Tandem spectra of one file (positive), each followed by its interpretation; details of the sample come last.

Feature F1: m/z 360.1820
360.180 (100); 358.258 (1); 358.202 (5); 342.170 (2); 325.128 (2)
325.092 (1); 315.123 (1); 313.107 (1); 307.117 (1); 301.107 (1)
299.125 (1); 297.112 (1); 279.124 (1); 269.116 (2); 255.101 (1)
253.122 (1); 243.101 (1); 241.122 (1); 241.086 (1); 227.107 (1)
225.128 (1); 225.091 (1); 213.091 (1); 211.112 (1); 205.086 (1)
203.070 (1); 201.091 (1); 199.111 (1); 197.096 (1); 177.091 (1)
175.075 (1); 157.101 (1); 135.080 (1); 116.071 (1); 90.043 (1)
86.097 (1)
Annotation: Tentative composition C20H26NO5+. Estimated probability 0.81. Observed at 4.1 min.

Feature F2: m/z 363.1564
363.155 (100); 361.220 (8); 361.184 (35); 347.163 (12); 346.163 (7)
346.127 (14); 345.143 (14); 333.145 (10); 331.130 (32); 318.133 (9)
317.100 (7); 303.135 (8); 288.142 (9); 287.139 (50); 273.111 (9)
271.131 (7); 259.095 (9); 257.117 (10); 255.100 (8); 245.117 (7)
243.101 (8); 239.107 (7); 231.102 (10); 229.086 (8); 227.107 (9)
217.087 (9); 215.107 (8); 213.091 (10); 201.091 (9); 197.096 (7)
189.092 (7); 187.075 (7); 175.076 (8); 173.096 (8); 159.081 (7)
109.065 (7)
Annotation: Tentative composition C18H23N2O6+. Estimated probability 0.52. Observed at 4.1 min.

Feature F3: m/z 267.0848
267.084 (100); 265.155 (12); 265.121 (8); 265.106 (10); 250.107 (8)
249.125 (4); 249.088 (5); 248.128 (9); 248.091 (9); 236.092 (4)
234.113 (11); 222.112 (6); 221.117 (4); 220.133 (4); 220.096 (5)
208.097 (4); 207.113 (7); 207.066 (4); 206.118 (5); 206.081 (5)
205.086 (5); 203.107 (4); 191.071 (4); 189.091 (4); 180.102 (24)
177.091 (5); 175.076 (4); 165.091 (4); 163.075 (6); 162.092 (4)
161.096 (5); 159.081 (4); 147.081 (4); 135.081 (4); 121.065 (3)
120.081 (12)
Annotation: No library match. Formula: undetermined. By mass alone: 120.081 C8H10N+. Often a marker: 120.081 (phenylalanine immonium); isomers are possible. Observed at 4.0 min.

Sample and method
Listed for the study as a whole: Synechococcus, environmental samples
Instrument: Q Exactive HF-X
Preparation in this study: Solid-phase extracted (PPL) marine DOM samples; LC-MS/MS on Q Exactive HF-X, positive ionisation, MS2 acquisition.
Sample: method: positive mode, MS2, Q Exactive HF-X
Dataset: DOM Interlab-LCMS 2021 - lab 18
